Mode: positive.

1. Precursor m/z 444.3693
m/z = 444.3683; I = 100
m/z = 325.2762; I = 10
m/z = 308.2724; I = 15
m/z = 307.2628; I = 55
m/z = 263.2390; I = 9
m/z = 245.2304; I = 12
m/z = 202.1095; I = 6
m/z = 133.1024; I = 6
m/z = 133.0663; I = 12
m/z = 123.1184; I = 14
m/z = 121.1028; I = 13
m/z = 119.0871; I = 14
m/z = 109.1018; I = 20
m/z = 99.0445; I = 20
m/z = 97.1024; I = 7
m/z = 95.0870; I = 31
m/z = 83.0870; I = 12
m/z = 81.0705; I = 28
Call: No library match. Formula: undetermined. By mass alone: 109.1018 C8H13+, 99.0445 C5H7O2+, 81.0705 C6H9+. Elutes at 4.8 min.

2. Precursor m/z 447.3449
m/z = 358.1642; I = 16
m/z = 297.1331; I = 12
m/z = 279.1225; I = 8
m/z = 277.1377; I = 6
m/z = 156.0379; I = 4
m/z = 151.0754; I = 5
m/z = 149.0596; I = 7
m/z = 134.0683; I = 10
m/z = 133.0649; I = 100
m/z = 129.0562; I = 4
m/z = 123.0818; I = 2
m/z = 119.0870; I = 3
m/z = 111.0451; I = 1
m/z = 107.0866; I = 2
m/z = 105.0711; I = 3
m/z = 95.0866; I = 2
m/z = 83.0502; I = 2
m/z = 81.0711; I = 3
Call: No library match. Tentative formulas, best first: C28H47O4+ (33% of fragment height). Elutes at 4.8 min.

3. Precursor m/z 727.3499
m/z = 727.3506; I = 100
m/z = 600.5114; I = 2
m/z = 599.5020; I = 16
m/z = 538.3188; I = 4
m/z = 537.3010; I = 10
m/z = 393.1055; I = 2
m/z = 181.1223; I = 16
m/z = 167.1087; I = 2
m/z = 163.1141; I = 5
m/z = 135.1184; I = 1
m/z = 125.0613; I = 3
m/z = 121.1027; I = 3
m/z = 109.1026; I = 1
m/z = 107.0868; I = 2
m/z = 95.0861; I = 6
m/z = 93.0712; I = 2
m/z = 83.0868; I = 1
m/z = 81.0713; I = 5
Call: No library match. Formula: undetermined. By mass alone: 95.0861 C7H11+. Elutes at 5.0 min.

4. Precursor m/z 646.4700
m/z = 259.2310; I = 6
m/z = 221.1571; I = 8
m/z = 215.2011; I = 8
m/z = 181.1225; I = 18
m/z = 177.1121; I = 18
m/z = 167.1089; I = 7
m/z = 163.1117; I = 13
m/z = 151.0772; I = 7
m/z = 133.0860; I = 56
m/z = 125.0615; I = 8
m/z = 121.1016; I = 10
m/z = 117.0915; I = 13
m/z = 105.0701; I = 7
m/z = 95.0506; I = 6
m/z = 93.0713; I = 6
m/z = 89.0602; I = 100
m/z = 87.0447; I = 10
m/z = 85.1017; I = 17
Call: Likely formula C31H64O12 ([M+NH4]+, ion C31H68NO12+). A better scan would help confirm this. Elutes at 5.0 min.
Ranked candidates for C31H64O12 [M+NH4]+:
CCCCCCCCCOCCOCCOCCOCCOCCOCCOCCOCCOCCOCCOCCO 0.28
other 0.72
Assigned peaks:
215.2011 C13H27O2+
181.1225 C11H17O2+
177.1121 C8H17O4+
163.1117 C11H15O+
133.0860 C6H13O3+
121.1016 C9H13+
117.0915 C6H13O2+
105.0701 C8H9+
89.0602 C4H9O2+
87.0447 C4H7O2+
85.1017 C6H13+

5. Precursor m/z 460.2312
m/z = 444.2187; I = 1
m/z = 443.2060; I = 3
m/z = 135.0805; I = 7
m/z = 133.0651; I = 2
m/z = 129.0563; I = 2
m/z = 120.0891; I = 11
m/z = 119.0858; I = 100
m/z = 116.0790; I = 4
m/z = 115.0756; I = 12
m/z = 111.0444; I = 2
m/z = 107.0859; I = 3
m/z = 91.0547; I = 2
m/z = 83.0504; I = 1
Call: Ion formula probably C25H34NO7+. Elutes at 5.2 min.
Assigned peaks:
135.0805 C9H11O+
119.0858 C9H11+
115.0756 C6H11O2+

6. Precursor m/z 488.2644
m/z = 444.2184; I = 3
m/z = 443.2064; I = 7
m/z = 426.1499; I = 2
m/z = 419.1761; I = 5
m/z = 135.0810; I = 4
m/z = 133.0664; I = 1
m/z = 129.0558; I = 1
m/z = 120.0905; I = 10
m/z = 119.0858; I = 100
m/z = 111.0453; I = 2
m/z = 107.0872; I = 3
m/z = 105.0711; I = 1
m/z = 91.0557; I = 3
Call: Ion formula probably C27H38NO7+. Elutes at 5.2 min.
Assigned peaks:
443.2064 C25H31O7+
119.0858 C9H11+

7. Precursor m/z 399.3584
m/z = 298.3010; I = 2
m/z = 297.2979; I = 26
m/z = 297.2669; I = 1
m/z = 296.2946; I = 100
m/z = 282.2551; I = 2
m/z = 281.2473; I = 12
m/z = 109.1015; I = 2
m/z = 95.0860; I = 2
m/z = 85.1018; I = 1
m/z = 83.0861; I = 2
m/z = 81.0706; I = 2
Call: [M+H]+ of C23H46N2O3; probably pendecamaine, CCCCCCCCCCCCCCCC(=O)NCCC[N+](C)(C)CC(=O)[O-] or a near isomer. Likely class: Carboxylic acids and derivatives. Elutes at 5.2 min.
Ranked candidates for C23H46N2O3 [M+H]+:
pendecamaine, CCCCCCCCCCCCCCCC(=O)NCCC[N+](C)(C)CC(=O)[O-] 0.80
other 0.20
Assigned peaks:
296.2946 C19H38NO+
281.2473 C18H33O2+

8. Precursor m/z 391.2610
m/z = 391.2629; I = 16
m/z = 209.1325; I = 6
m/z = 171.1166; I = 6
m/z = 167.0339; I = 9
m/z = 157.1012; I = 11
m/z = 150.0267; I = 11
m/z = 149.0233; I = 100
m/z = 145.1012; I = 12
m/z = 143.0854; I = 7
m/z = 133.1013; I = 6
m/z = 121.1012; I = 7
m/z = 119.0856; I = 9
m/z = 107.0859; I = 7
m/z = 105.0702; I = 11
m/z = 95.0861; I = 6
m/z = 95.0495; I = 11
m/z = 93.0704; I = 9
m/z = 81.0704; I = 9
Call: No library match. Tentative formulas, best first: C20H40O5P+ (95% of fragment height); C22H35N2O4+ (95% of fragment height). By mass alone: 171.1166 C13H15+, 157.1012 C12H13+, 145.1012 C11H13+, 143.0854 C11H11+, 133.1013 C10H13+, 121.1012 C9H13+, 119.0856 C9H11+, 107.0859 C8H11+, 105.0702 C8H9+, 95.0861 C7H11+, 95.0495 C6H7O+, 93.0704 C7H9+, 81.0704 C6H9+. Elutes at 5.2 min.

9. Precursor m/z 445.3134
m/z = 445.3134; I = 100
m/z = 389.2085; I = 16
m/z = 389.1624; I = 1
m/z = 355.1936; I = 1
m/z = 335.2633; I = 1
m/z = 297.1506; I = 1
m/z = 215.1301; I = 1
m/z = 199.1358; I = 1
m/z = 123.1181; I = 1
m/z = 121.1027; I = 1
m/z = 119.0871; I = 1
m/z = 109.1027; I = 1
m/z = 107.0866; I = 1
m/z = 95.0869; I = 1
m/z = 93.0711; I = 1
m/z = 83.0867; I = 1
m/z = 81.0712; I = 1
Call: The ion is C22H46NaO7+. This ion alone may not settle the call. Elutes at 5.3 min.

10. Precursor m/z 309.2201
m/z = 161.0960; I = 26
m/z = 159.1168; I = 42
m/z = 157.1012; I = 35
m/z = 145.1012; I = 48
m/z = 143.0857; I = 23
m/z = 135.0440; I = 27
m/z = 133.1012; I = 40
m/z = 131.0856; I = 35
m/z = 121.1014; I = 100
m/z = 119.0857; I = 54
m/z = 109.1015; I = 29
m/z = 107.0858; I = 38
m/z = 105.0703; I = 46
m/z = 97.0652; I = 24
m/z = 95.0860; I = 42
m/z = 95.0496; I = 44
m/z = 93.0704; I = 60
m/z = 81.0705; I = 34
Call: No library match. Tentative formulas, best first: C22H29O+ (96% of fragment height). By mass alone: 159.1168 C12H15+, 157.1012 C12H13+, 145.1012 C11H13+, 143.0857 C11H11+, 133.1012 C10H13+, 131.0856 C10H11+, 121.1014 C9H13+, 119.0857 C9H11+, 109.1015 C8H13+, 107.0858 C8H11+, 105.0703 C8H9+, 97.0652 C6H9O+, 95.0860 C7H11+, 95.0496 C6H7O+, 93.0704 C7H9+, 81.0705 C6H9+. Elutes at 5.3 min.

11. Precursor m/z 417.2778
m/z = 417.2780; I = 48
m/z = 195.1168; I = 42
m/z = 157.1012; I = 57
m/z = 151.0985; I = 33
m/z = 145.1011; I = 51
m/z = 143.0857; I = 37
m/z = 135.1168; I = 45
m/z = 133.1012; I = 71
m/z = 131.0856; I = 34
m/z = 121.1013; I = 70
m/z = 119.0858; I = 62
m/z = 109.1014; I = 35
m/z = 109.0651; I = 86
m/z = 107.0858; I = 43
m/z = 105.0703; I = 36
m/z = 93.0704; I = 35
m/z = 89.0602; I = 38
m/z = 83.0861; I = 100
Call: Ion formula probably C29H37O2+. Elutes at 5.3 min.
Assigned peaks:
417.2780 C29H37O2+ precursor
195.1168 C15H15+
157.1012 C12H13+
145.1011 C11H13+
143.0857 C11H11+
135.1168 C10H15+
133.1012 C10H13+
131.0856 C10H11+
121.1013 C9H13+
119.0858 C9H11+
109.1014 C8H13+
109.0651 C7H9O+
107.0858 C8H11+
105.0703 C8H9+
93.0704 C7H9+
83.0861 C6H11+

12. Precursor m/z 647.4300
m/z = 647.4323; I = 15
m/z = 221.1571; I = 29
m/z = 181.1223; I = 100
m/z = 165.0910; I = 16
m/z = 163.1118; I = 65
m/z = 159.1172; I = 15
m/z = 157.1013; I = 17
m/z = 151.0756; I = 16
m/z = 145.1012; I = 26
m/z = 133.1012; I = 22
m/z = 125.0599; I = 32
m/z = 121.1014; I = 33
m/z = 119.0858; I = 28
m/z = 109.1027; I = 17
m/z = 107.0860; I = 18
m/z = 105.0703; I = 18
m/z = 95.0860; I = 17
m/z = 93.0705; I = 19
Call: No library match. Tentative formulas, best first: C41H59O6+ (90% of fragment height). If right, neutral C41H58O6, [M+H]+. Under C41H59O6+: assigned ions: 181.1223 C11H17O2+, 165.0910 C10H13O2+, 163.1118 C11H15O+, 159.1172 C12H15+, 157.1013 C12H13+, 151.0756 C9H11O2+, 145.1012 C11H13+, 133.1012 C10H13+, 125.0599 C7H9O2+, 121.1014 C9H13+, 119.0858 C9H11+, 107.0860 C8H11+, 105.0703 C8H9+, 95.0860 C7H11+, 93.0705 C7H9+. Elutes at 5.4 min.

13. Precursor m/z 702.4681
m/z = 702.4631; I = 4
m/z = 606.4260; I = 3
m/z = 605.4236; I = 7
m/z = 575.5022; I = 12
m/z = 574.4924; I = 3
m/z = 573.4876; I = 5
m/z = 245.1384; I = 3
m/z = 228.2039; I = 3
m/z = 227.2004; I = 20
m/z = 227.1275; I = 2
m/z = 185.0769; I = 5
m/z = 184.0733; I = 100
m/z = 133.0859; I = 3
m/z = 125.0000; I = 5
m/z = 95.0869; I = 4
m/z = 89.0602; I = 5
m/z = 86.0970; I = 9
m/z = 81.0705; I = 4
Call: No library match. Formula: undetermined. By mass alone: 89.0602 C4H9O2+, 86.0970 C5H12N+. Elutes at 5.4 min.

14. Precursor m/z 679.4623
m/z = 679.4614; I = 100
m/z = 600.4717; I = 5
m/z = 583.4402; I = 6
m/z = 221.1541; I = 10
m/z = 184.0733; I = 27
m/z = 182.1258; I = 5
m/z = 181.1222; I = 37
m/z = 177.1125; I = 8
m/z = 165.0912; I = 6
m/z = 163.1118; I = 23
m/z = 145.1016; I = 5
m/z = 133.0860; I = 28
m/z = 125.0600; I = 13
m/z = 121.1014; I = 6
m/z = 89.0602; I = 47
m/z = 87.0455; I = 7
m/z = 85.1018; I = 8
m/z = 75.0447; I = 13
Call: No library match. Formula: undetermined. By mass alone: 145.1016 C11H13+, 125.0600 C7H9O2+, 121.1014 C9H13+, 89.0602 C4H9O2+, 85.1018 C6H13+, 75.0447 C3H7O2+. Elutes at 5.4 min.

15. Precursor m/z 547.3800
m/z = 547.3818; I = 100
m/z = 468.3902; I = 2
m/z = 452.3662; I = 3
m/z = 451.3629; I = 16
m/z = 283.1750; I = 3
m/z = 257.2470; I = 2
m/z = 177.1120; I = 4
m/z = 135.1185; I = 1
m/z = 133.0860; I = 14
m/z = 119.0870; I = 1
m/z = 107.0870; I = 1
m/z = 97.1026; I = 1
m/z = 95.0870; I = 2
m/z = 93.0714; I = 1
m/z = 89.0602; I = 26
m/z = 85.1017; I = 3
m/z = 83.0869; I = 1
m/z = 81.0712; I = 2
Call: Likely formula C27H56O9 ([M+Na]+, ion C27H56NaO9+). This ion alone may not settle the call. Elutes at 5.4 min.
Assigned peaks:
547.3818 C27H56NaO9+ precursor
451.3629 C24H51O7+
283.1750 C12H27O7+
257.2470 C16H33O2+
177.1120 C8H17O4+
133.0860 C6H13O3+
89.0602 C4H9O2+
85.1017 C6H13+

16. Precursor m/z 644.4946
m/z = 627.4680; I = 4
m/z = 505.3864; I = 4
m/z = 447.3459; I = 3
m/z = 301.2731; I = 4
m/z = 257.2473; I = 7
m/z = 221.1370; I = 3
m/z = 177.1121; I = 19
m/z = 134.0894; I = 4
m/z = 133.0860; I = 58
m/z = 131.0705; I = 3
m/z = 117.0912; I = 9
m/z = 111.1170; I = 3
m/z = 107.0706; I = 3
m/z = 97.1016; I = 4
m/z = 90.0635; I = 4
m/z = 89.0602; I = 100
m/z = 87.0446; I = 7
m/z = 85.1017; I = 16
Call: [M+NH4]+ of C32H66O11; a weak lead is CCCCCCCCCCCCOCCOCCOCCOCCOCCOCCOCCOCCOCCOCCO or something close to it. Elutes at 5.5 min.
Ranked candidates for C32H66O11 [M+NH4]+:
CCCCCCCCCCCCOCCOCCOCCOCCOCCOCCOCCOCCOCCOCCO 0.66
CC(C)CC(C)CC(CC(C)C)OCCOCCOCCOCCOCCOCCOCCOCCOCCOCCO 0.03
other 0.31
Assigned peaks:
627.4680 C32H67O11+
301.2731 C18H37O3+
257.2473 C16H33O2+
177.1121 C8H17O4+
133.0860 C6H13O3+
117.0912 C6H13O2+
97.1016 C7H13+
89.0602 C4H9O2+
87.0446 C4H7O2+
85.1017 C6H13+

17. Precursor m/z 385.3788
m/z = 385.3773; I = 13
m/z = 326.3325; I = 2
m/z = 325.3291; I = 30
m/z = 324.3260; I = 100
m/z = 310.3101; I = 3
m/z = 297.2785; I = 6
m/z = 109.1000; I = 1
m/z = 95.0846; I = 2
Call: Likely formula C23H48N2O2 ([M+H]+, ion C23H49N2O2+). Elutes at 5.6 min.
Ranked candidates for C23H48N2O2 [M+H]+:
N,N-dimethyl-3-(octadecanoylamino)propan-1-amine oxide, CCCCCCCCCCCCCCCCCC(=O)NCCC[N+](C)(C)[O-] 0.49
other 0.51
Assigned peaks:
385.3773 C23H49N2O2+ precursor
324.3260 C21H42NO+
297.2785 C19H37O2+

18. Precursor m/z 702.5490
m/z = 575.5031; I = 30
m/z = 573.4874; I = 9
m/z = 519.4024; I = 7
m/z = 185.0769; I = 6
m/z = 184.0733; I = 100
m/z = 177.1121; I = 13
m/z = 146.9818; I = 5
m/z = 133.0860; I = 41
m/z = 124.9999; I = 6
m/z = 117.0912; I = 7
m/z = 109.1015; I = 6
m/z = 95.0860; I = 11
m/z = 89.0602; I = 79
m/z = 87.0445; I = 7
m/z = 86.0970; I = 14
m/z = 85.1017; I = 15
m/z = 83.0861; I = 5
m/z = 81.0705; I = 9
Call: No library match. Formula: undetermined. By mass alone: 117.0912 C6H13O2+, 109.1015 C8H13+, 95.0860 C7H11+, 89.0602 C4H9O2+, 87.0445 C4H7O2+, 86.0970 C5H12N+, 85.1017 C6H13+, 83.0861 C6H11+, 81.0705 C6H9+. Elutes at 5.6 min.

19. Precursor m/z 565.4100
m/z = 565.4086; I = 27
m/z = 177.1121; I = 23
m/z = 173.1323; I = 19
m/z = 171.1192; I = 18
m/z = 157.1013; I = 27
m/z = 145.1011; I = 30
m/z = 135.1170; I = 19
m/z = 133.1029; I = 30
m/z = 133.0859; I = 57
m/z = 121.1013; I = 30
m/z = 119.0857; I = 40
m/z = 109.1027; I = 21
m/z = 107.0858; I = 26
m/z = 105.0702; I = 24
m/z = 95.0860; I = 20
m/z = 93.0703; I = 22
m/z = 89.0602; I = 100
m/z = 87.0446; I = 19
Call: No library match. Tentative formulas, best first: C33H57O7+ (86% of fragment height). If right, neutral C33H56O7, [M+H]+. Under C33H57O7+: fragments: 173.1323 C13H17+, 157.1013 C12H13+, 145.1011 C11H13+, 135.1170 C10H15+, 121.1013 C9H13+, 119.0857 C9H11+, 107.0858 C8H11+, 105.0702 C8H9+, 95.0860 C7H11+, 93.0703 C7H9+, 87.0446 C4H7O2+. Elutes at 5.6 min.

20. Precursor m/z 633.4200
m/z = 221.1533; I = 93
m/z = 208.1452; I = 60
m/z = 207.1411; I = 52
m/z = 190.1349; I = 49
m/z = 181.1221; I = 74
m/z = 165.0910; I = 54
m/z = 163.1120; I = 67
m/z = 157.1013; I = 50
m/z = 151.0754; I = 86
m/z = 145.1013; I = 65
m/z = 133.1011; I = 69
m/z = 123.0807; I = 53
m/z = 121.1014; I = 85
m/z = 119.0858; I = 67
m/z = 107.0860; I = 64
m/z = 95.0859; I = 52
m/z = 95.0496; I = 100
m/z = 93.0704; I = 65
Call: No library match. Tentative formulas, best first: C33H61O11+ (91% of fragment height). If right, neutral C33H60O11, [M+H]+. Under C33H61O11+: main product ions: 221.1533 C14H21O2+, 181.1221 C11H17O2+, 165.0910 C10H13O2+, 163.1120 C11H15O+, 157.1013 C12H13+, 151.0754 C9H11O2+, 145.1013 C11H13+, 133.1011 C10H13+, 123.0807 C8H11O+, 121.1014 C9H13+, 119.0858 C9H11+, 107.0860 C8H11+, 95.0859 C7H11+, 95.0496 C6H7O+, 93.0704 C7H9+. Elutes at 5.7 min.

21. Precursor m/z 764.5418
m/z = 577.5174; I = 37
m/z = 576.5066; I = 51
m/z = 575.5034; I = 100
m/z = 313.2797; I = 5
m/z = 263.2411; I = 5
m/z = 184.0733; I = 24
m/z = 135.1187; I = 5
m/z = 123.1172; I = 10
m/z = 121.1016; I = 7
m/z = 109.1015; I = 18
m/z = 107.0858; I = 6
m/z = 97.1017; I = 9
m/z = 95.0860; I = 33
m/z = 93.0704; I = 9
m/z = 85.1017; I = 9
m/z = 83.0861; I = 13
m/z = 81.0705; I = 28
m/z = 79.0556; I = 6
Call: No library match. Formula: undetermined. By mass alone: 123.1172 C9H15+, 121.1016 C9H13+, 109.1015 C8H13+, 107.0858 C8H11+, 97.1017 C7H13+, 95.0860 C7H11+, 93.0704 C7H9+, 85.1017 C6H13+, 83.0861 C6H11+, 81.0705 C6H9+. Elutes at 5.7 min.

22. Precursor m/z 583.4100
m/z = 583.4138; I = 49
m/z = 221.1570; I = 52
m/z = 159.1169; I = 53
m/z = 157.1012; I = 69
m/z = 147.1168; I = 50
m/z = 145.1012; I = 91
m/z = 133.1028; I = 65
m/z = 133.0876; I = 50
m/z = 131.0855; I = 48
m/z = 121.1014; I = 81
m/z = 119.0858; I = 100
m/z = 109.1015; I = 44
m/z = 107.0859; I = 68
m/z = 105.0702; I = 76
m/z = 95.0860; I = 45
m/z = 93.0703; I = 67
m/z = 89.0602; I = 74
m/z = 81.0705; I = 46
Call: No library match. Formula: undetermined. By mass alone: 159.1169 C12H15+, 157.1012 C12H13+, 147.1168 C11H15+, 145.1012 C11H13+, 131.0855 C10H11+, 121.1014 C9H13+, 119.0858 C9H11+, 109.1015 C8H13+, 107.0859 C8H11+, 105.0702 C8H9+, 95.0860 C7H11+, 93.0703 C7H9+, 89.0602 C4H9O2+, 81.0705 C6H9+. Elutes at 5.7 min.

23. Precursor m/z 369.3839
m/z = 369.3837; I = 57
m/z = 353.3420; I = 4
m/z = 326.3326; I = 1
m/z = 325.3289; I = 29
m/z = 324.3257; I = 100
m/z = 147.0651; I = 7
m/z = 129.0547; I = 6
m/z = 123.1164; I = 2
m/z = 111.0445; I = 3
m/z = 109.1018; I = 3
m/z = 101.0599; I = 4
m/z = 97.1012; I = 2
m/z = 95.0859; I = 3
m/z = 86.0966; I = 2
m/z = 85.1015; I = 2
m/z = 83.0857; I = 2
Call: [M+H]+ of C23H48N2O; probably Stearamidopropyl dimethylamine, CCCCCCCCCCCCCCCCCC(=O)NCCCN(C)C or a near isomer. Likely class: Fatty Acyls. Elutes at 6.1 min.
Ranked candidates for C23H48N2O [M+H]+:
Stearamidopropyl dimethylamine, CCCCCCCCCCCCCCCCCC(=O)NCCCN(C)C 0.76
N-[3-(dimethylamino)propyl]-16-methylheptadecanamide, CC(C)CCCCCCCCCCCCCCC(=O)NCCCN(C)C 0.03
other 0.21
Assigned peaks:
369.3837 C23H49N2O+ precursor
324.3257 C21H42NO+

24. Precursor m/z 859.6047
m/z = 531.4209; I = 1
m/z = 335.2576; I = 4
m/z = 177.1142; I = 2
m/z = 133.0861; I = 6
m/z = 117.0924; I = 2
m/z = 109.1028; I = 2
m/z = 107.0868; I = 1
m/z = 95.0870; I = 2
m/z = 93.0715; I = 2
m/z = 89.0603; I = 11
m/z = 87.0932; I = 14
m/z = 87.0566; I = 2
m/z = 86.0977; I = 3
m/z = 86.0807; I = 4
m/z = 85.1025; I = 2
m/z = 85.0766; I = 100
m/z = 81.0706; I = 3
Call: Ion formula probably C52H84NaO8+. This ion alone may not settle the call. Some main peaks are unassigned, so the spectrum may be mixed. Elutes at 6.3 min.

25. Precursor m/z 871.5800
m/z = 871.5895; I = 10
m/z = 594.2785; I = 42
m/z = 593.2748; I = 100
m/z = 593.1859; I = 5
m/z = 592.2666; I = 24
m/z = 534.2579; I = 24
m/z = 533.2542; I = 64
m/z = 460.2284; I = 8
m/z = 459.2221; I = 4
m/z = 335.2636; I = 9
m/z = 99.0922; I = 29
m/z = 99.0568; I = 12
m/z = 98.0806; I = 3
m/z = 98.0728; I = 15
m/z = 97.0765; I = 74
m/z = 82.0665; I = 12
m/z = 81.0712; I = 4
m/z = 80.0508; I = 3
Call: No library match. Formula: undetermined. By mass alone: 99.0922 C5H11N2+, 97.0765 C5H9N2+. Elutes at 6.3 min.

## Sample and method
Organism or sample type: Zea mays
Mass spectrometer: Q-Exactive
Study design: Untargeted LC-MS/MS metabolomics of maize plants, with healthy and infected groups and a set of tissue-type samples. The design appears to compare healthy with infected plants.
Health: infected
Method: Q-Exactive LC-MS/MS
Project: 3D-Maize I
